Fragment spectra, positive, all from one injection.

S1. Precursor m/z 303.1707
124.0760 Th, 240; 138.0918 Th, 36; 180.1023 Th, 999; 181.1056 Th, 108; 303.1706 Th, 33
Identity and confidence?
Ion formula probably C17H23N2O3+. (p = 0.53). Eluted at 3.2 min.
Annotated peaks: 124.0760 = C7H10NO+ loss of C10H13NO2; 180.1023 = C10H14NO2+ loss of C7H9NO; 303.1706 = precursor

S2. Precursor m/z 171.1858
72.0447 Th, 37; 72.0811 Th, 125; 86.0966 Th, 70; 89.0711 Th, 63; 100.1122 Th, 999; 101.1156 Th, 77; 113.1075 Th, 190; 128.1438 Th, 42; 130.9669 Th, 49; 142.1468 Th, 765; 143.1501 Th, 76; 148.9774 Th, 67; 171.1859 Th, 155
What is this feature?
Likely formula C10H22N2 ([M+H]+, ion C10H23N2+). (p = 0.89). Eluted at 3.1 min.
Ranked candidates for C10H22N2 [M+H]+: N,N,N',N'-tetraethylethene-1,2-diamine, CCN(C=CN(CC)CC)CC (17%); other (83%)
Annotated peaks: 72.0811 = C4H10N+ loss of C6H13N; 86.0966 = C5H12N+ loss of C5H11N; 100.1122 = C6H14N+ loss of C4H9N; 113.1075 = C6H13N2+ loss of C4H10; 128.1438 = C8H18N+ loss of C2H5N; 171.1859 = precursor

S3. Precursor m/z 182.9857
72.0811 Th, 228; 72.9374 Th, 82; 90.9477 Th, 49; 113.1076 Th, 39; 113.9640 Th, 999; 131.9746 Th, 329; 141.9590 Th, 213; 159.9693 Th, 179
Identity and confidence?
Likely inorganic or metal-containing ion. (p = 0.80). Eluted at 3.2 min.

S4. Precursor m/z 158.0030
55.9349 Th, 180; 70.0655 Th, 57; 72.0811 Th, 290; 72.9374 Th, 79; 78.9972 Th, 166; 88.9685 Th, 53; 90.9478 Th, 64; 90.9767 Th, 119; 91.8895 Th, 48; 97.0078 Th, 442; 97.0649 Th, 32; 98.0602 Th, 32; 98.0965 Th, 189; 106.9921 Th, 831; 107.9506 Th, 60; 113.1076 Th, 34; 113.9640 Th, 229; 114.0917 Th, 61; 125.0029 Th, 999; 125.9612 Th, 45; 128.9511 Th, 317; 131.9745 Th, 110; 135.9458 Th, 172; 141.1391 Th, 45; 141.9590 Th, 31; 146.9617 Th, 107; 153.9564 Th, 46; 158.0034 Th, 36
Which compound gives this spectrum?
Unassigned. Eluted at 3.2 min.

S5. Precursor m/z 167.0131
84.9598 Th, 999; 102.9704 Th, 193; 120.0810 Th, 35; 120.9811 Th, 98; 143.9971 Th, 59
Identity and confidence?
Likely inorganic or metal-containing ion. (p = 0.80). Eluted at 3.2 min.

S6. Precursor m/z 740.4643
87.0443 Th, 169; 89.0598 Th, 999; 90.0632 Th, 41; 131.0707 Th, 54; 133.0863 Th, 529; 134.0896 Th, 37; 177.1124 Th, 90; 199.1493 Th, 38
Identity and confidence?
[M+NH4]+ of C32H66O17, probably HO-PEG16-OH, OCCOCCOCCOCCOCCOCCOCCOCCOCCOCCOCCOCCOCCOCCOCCOCCO. Likely class: Organooxygen compounds. (p = 0.82). Eluted at 3.0 min.
Ranked candidates for C32H66O17 [M+NH4]+: HO-PEG16-OH, OCCOCCOCCOCCOCCOCCOCCOCCOCCOCCOCCOCCOCCOCCOCCOCCO (82%); other (18%)
Annotated peaks: 87.0443 = C4H7O2+; 89.0598 = C4H9O2+ (piece *CCOCCO); 131.0707 = C6H11O3+; 133.0863 = C6H13O3+ (piece *CCOCCOCCO); 177.1124 = C8H17O4+ (piece *CCOCCOCCOCCO)

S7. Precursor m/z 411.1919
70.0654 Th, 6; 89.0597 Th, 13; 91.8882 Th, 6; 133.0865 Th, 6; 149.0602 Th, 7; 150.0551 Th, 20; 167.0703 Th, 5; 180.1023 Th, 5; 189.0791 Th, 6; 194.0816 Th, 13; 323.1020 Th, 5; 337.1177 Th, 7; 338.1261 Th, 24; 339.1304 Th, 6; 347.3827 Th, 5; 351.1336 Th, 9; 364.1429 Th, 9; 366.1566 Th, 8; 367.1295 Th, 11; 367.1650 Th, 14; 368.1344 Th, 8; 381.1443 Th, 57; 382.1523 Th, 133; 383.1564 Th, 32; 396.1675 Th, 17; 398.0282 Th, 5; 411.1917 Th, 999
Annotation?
Likely formula C23H26N2O5 ([M+H]+, ion C23H27N2O5+). (p = 0.78). Eluted at 3.2 min.
Ranked candidates for C23H26N2O5 [M+H]+: CCN(CC)c1ccc(C=C2N=C(c3cc(OC)c(OC)c(OC)c3)OC2=O)cc1 (7%); CCOc1cc2c(cc1OC)C(c1ccc(OC)nc1OC)=NC1CCC(=O)CC21 (in silico) (4%); other (89%)
Annotated peaks: 70.0654 = C4H8N+; 149.0602 = C9H9O2+; 150.0551 = C8H8NO2+; 167.0703 = C9H11O3+; 180.1023 = C10H14NO2+; 194.0816 = C10H12NO3+; 338.1261 = C19H18N2O4+•; 351.1336 = C20H19N2O4+ loss of C3H8O; 367.1295 = C20H19N2O5+ loss of C3H8; 367.1650 = C21H23N2O4+ loss of C2H4O; 381.1443 = C21H21N2O5+ loss of C2H6; 382.1523 = C21H22N2O5+•; 411.1917 = precursor

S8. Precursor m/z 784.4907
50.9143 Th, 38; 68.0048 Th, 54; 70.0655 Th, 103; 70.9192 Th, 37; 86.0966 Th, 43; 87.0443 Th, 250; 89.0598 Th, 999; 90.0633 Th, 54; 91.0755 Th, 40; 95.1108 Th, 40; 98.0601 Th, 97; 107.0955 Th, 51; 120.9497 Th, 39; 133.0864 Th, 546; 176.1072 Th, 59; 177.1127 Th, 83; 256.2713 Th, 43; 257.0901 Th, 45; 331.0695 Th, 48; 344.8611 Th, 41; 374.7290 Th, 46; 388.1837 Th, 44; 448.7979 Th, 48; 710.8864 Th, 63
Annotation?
[M+NH4]+ of C34H70O18, probably HO-PEG17-OH, OCCOCCOCCOCCOCCOCCOCCOCCOCCOCCOCCOCCOCCOCCOCCOCCOCCO. (p = 0.83). Eluted at 3.0 min.
Ranked candidates for C34H70O18 [M+NH4]+: HO-PEG17-OH, OCCOCCOCCOCCOCCOCCOCCOCCOCCOCCOCCOCCOCCOCCOCCOCCOCCO (83%); other (17%)
Annotated peaks: 87.0443 = C4H7O2+; 89.0598 = C4H9O2+ (piece *CCOCCO); 133.0864 = C6H13O3+ (piece *CCOCCOCCO); 176.1072 = C11H14NO+; 177.1127 = C8H17O4+ (piece *CCOCCOCCOCCO)

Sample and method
Organism: Homo sapiens
Instrument: Q Exactive
Preparation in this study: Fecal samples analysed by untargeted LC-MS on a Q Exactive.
Clinical group: inflammatory bowel disease
Material: feces
Data set: IBD Stool Samples Metabolomics
